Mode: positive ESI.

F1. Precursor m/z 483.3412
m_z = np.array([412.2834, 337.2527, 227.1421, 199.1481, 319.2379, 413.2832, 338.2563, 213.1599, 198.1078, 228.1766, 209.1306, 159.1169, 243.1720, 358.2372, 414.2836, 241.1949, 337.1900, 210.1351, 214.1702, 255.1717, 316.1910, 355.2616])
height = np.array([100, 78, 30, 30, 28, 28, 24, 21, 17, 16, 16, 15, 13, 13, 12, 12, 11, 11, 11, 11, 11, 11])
annotation = ["C26H38NO3+", "C24H33O+", "C16H19O+", "C15H19+", "C19H31N2O2+", "", "", "C11H21N2O2+", "", "", "", "C12H15+", "", "", "", "C18H25+", "C18H27NO5+•", "", "", "", "", "C24H35O2+"]
-> [M+NH4]+ of C26H43NO6; probably glycocholic acid, CC(CCC(=O)NCC(=O)O)C1CCC2C3C(O)CC4CC(O)CCC4(C)C3CC(O)C12C or a near isomer. Class: Steroids and steroid derivatives. Estimated probability 0.90. Retention time: 279 s.
Chance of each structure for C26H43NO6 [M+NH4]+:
- glycocholic acid, CC(CCC(=O)NCC(=O)O)C1CCC2C3C(O)CC4CC(O)CCC4(C)C3CC(O)C12C (0.23)
- CC(CCC(=O)NCC(=O)O)C1CCC2C3CC(O)C4CC(O)CCC4(C)C3CC(O)C12C (0.11)
- CC(CCC(=O)NCC(=O)O)C1CCC2C3CC(O)C4C(O)CCCC4(C)C3CC(O)C12C (0.10)
- CC(CCC(=O)NCOC=O)C1CCC2C3C(O)CC4CC(O)CCC4(C)C3CC(O)C12C (0.05)
- glycohyocholic acid, CC(CCC(=O)NCC(=O)O)C1CCC2C3C(O)C(O)C4CC(O)CCC4(C)C3CCC12C (0.05)
- other (0.46)

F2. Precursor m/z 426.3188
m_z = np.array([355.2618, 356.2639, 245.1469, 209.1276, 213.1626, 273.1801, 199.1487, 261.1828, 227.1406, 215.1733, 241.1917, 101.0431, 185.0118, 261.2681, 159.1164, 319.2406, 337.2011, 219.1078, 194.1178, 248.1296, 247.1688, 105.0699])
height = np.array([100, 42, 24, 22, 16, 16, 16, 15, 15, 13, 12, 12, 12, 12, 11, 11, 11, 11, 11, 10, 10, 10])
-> [M+NH4]+ of C24H40O5; probably cholic acid, CC(CCC(=O)O)C1CCC2C3C(O)CC4CC(O)CCC4(C)C3CC(O)C12C or a near isomer. Retention time: 304 s.

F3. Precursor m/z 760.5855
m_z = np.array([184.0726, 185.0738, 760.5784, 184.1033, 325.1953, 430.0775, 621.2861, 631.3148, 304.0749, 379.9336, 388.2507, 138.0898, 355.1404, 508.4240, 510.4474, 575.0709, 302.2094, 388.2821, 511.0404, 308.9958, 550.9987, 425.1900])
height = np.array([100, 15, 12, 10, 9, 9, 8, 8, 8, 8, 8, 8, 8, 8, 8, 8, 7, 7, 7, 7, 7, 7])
annotation = ["C5H15NO4P+", "", "C42H83NO8P+ precursor", "", "C25H25+", "", "", "", "", "", "", "", "", "", "", "", "", "", "", "", "", ""]
-> Probably PC 34:1, C42H82NO8P, as [M+H]+. Estimated probability 0.74. Retention time: 367 s.

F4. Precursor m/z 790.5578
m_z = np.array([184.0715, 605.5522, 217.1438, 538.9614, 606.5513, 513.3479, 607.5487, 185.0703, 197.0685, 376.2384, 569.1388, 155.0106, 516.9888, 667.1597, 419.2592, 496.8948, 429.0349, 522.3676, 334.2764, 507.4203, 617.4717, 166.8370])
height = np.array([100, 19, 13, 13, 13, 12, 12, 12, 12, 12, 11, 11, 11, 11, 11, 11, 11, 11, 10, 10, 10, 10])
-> Tentative composition C42H81NO10P+. Retention time: 376 s.

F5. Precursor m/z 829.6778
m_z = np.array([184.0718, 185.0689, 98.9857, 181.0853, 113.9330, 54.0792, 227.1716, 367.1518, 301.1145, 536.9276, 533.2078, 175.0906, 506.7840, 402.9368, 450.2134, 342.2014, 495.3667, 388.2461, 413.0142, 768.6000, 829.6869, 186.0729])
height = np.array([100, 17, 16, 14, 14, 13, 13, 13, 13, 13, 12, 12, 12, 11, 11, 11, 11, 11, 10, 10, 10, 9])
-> Tentative composition C47H94N2O7P+. Retention time: 409 s.

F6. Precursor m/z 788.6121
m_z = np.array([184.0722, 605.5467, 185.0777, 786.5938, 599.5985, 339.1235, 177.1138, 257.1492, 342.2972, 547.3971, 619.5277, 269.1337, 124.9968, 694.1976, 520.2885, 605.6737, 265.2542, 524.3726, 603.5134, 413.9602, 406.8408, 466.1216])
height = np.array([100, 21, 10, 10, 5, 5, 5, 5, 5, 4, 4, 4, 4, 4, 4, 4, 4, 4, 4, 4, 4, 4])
annotation = ["C9H12O4+•", "", "", "", "C38H79O4+", "", "", "", "", "", "C39H71O5+", "C21H17+", "", "", "", "", "", "", "", "", "", ""]
-> Tentative composition C44H87NO8P+. Class: Glycerophospholipids. Estimated probability 0.81. Retention time: 410 s.

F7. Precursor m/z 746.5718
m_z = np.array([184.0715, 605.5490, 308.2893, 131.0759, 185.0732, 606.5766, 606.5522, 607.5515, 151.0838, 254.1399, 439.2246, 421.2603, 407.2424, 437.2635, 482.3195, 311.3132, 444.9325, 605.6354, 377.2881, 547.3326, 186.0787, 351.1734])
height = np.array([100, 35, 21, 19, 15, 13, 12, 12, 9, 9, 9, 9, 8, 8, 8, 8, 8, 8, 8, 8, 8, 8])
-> Tentative composition C41H81NO8P+. Retention time: 423 s.

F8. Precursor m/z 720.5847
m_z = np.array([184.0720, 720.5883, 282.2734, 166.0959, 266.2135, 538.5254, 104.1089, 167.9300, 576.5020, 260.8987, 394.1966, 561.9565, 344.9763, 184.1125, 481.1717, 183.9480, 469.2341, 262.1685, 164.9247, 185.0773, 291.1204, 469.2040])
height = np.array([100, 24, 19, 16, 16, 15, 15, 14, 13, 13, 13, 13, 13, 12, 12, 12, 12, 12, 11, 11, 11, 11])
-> Tentative composition C40H83NO7P+. Retention time: 426 s.

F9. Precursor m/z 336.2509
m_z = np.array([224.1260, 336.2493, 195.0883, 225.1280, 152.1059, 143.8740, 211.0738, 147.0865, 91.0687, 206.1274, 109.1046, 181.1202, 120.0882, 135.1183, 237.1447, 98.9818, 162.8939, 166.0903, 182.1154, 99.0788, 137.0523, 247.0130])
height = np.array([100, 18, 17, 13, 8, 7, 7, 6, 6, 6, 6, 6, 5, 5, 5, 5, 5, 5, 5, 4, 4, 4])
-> Tentative composition C20H34NO3+. Retention time: 434 s.

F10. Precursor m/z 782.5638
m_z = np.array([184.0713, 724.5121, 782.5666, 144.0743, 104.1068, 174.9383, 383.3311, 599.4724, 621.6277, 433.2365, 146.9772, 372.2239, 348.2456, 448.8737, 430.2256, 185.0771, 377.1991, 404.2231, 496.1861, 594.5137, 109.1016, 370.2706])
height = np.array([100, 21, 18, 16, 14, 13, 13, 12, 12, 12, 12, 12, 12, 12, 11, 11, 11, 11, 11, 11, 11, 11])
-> Tentative composition C44H81NO8P+. Retention time: 434 s.

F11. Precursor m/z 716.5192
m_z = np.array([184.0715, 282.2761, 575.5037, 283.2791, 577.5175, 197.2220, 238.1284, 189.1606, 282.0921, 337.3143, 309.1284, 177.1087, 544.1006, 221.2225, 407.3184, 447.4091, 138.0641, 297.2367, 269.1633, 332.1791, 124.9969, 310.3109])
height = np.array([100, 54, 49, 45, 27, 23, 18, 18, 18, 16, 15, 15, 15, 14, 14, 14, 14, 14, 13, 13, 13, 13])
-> Tentative composition C39H75NO8P+. Retention time: 451 s.

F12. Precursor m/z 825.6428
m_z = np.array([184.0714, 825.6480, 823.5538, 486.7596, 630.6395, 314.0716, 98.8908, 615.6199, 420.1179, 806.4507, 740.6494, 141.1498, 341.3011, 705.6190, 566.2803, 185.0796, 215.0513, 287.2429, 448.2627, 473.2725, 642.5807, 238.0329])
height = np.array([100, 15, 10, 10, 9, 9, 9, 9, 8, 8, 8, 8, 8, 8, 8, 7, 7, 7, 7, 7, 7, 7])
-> Tentative composition C47H90N2O7P+. Retention time: 454 s.

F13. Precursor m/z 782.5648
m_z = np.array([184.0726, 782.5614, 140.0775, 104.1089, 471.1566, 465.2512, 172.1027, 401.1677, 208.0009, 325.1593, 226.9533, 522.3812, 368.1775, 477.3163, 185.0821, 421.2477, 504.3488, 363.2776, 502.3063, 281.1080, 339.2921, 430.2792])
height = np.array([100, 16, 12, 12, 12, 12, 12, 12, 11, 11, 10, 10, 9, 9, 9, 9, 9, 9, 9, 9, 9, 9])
annotation = ["C5H15NO4P+", "C44H81NO8P+ precursor", "", "", "", "", "", "", "C5H7NO6P+", "C24H21O+", "", "", "", "", "", "", "", "", "", "", "", ""]
-> C44H81NO8P+; most likely C44H80NO8P as [M+H]+. No structure assigned. Estimated probability 0.74. Retention time: 465 s.

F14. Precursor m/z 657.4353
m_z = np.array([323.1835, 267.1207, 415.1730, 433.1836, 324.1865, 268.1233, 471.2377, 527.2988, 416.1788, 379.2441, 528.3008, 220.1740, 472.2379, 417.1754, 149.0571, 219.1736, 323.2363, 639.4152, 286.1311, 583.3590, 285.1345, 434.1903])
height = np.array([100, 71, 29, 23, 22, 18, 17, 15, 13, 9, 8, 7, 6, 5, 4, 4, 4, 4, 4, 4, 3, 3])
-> The ion is C39H61O8+. Retention time: 469 s.

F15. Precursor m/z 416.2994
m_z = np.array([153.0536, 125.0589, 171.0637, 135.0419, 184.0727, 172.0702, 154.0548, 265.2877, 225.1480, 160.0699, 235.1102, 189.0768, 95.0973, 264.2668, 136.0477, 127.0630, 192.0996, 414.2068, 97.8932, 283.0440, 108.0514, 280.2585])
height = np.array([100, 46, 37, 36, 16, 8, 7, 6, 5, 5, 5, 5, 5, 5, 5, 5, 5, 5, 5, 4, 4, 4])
annotation = ["C6H7N3O2+•", "C7H9O2+", "", "C6H5N3O+•", "", "", "", "", "", "", "", "C9H9N4O+", "", "", "", "", "", "", "", "", "", ""]
-> Tentatively BP1.4979, COCCC(=O)NC1CCC(CCN2CCN(c3cccc(C#N)c3)CC2)CC1 or a related isomer (C23H34N4O2, [M+NH4]+). Estimated probability 0.64. Retention time: 473 s.
Chance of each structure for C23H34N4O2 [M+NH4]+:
- BP1.4979, COCCC(=O)NC1CCC(CCN2CCN(c3cccc(C#N)c3)CC2)CC1 (0.43)
- other (0.57)

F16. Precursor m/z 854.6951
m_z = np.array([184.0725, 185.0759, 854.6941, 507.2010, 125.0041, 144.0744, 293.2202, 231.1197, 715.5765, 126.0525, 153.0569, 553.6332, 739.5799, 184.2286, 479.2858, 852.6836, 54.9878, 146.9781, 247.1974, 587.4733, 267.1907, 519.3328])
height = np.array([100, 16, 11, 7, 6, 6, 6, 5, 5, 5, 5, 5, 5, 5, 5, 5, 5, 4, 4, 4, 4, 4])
annotation = ["C5H15NO4P+", "", "C50H97NO7P+ precursor", "", "", "", "", "", "", "", "", "", "", "", "", "", "", "", "", "", "", ""]
-> Tentative composition C50H97NO7P+. Estimated probability 0.57. Retention time: 499 s.

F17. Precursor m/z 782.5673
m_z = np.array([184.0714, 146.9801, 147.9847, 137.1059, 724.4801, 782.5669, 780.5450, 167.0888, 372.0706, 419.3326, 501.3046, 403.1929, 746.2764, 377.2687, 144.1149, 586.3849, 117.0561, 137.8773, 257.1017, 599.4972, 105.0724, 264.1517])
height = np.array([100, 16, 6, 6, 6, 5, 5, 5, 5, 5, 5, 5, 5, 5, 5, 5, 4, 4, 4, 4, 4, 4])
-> Tentative composition C44H81NO8P+. Retention time: 499 s.

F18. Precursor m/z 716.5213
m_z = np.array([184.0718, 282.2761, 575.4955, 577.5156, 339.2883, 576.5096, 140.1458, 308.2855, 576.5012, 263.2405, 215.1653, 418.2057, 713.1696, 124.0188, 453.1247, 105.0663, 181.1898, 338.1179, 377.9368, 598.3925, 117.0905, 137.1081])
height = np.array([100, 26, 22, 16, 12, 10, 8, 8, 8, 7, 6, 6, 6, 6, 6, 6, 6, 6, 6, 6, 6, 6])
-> Tentative composition C39H75NO8P+. Retention time: 501 s.

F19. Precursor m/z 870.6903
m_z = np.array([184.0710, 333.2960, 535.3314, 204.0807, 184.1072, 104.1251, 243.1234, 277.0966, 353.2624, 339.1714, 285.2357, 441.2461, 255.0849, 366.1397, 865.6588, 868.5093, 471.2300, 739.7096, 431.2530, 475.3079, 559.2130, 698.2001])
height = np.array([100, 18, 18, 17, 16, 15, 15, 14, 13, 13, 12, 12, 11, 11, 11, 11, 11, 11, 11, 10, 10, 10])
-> Tentative composition C50H97NO8P+. Retention time: 502 s.

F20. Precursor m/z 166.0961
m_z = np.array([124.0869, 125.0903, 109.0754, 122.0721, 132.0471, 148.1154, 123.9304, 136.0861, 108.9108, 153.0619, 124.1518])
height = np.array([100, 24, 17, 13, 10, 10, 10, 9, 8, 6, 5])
annotation = ["C6H10N3+", "", "C6H9N2+", "C6H8N3+", "", "", "", "C7H10N3+", "", "", ""]
-> Tentative composition C8H12N3O+. A better scan would help confirm this. Estimated probability 0.61. Retention time: 521 s.

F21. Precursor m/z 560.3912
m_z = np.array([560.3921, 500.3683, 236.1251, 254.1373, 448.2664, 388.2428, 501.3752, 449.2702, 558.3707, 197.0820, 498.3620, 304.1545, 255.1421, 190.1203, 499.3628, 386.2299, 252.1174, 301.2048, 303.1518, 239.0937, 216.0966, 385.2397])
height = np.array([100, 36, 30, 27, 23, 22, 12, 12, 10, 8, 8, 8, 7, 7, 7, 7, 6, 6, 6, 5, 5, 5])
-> C31H55NNaO6+; most likely C31H55NO6 as [M+Na]+. No structure assigned. Retention time: 537 s.

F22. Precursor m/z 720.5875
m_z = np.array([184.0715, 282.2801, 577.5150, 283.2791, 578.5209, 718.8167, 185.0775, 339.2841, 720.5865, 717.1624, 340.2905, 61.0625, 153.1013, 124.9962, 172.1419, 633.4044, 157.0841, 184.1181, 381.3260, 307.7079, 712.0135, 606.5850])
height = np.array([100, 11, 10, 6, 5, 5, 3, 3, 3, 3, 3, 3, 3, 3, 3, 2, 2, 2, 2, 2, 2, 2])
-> The ion is C40H83NO7P+. Retention time: 556 s.

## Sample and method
Mass spectrometer: maXis
Run type: blank
Project: Rapid Response CF94
Tags: Cystic Fibrosis
